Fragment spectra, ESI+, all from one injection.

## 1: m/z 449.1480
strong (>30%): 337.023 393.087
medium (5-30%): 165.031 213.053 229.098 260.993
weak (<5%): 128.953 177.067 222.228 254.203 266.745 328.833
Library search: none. Ranked ion formulas (unconfirmed): C21H26N2O7P+ (score 0.14, explains 72%). Precursor loses C4H8 to 393.087. RT 197 s.

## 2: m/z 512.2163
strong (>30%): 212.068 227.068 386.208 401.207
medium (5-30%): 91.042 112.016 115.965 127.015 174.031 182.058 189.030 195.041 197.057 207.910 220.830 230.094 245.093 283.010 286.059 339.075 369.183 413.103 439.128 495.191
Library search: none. Ranked ion formulas (unconfirmed): C21H40NO9P2+ (score 0.32, explains 97%); C30H30N3O5+ (score 0.12, explains 93%); C28H31N3NaO5+ (score 0.08, explains 95%). Precursor loses NH3 to 495.191. RT 222 s.

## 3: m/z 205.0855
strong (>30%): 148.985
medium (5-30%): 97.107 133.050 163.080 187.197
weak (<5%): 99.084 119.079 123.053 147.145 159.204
Best ion formula, uncertain: C12H13O3+. This scan alone may not settle the call. Some main peaks are unassigned, so the spectrum may be mixed. RT 208 s.

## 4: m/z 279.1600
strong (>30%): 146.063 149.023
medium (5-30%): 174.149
The ion is C16H23O4+. This scan alone may not settle the call. RT 172 s.

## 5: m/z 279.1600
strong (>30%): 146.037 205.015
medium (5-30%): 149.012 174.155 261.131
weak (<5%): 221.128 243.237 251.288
The ion is C16H23O4+. This scan alone may not settle the call. Some main peaks are unassigned, so the spectrum may be mixed. RT 172 s.

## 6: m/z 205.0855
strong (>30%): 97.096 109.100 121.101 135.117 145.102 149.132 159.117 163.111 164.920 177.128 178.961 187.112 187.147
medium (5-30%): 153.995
Best ion formula, uncertain: C12H13O3+. This scan alone may not settle the call. RT 207 s.

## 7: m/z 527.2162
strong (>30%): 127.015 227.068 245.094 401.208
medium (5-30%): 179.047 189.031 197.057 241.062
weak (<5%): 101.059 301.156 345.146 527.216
Ion C22H41O10P2+, likely [M+H]+ of C22H40O10P2; structure open. (p = 0.81). RT 217 s.
Peak assignments: 527.216 C22H41O10P2+ (precursor); 401.208 C20H34O6P+; 245.094 C11H18O4P+; 241.062 C11H14O4P+; 227.068 C7H16O6P+; 197.057 C6H14O5P+; 189.031 C7H10O4P+; 179.047 C6H12O4P+; 127.015 C2H8O4P+
Chance of each structure for C22H40O10P2 [M+H]+: 14% COP(=O)(OC)OCC(CO)(CO)COP(=O)(OC)Oc1ccc(C(C)(C)C)cc1C(C)(C)C (in silico); 86% not listed

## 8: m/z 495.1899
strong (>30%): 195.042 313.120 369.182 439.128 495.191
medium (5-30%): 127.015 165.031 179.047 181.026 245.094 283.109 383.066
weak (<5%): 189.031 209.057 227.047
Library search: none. Ranked ion formulas (unconfirmed): C21H37O9P2+ (score 0.20, explains 100%). Precursor loses C4H8 to 439.128. RT 219 s.

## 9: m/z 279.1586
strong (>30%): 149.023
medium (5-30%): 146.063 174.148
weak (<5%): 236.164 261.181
Ion C16H23O4+, likely [M+H]+ of C16H22O4; structure open. Class: Benzene and substituted derivatives. This scan alone may not settle the call. (p = 0.91). RT 194 s.
Peak assignments: 149.023 C8H5O3+
Chance of each structure for C16H22O4 [M+H]+: 30% Dibutyl phthalate, CCCCOC(=O)c1ccccc1C(=O)OCCCC; 6% Diisobutyl phthalate, CC(C)COC(=O)c1ccccc1C(=O)OCC(C)C; 4% MEHP, CCCCC(CC)COC(=O)c1ccccc1C(=O)O; 60% not listed

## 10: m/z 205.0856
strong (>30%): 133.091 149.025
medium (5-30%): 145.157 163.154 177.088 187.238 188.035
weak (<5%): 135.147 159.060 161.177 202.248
Best ion formula, uncertain: C12H13O3+. This scan alone may not settle the call. Some main peaks are unassigned, so the spectrum may be mixed. RT 196 s.

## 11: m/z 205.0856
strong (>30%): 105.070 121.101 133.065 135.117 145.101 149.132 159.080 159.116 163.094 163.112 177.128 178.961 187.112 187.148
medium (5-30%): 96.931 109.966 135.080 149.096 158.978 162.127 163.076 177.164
Best ion formula, uncertain: C12H13O3+. This scan alone may not settle the call. RT 195 s.

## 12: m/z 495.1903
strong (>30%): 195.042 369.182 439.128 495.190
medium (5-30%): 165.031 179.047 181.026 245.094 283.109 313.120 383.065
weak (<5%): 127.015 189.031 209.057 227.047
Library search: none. Ranked ion formulas (unconfirmed): C21H37O9P2+ (score 0.20, explains 100%). Precursor loses C4H8 to 439.128. RT 203 s.

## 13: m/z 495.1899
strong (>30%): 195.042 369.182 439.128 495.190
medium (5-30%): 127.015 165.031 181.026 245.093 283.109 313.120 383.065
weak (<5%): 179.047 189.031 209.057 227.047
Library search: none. Ranked ion formulas (unconfirmed): C21H37O9P2+ (score 0.19, explains 100%). Precursor loses C4H8 to 439.128. RT 211 s.

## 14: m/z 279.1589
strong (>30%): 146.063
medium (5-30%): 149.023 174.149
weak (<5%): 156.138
The ion is C16H23O4+. This scan alone may not settle the call. Some main peaks are unassigned, so the spectrum may be mixed. RT 183 s.

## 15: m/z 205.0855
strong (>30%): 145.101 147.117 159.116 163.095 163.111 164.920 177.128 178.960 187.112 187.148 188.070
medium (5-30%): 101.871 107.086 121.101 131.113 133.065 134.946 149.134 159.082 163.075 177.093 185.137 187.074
Best ion formula, uncertain: C12H13O3+. This scan alone may not settle the call. RT 185 s.

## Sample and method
Organism or sample type: Homo sapiens
Instrument: LTQ Velos ETD
Method: LC-MS/MS lipidomics, positive mode
Clinical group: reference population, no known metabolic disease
Material: cerebrospinal fluid
Data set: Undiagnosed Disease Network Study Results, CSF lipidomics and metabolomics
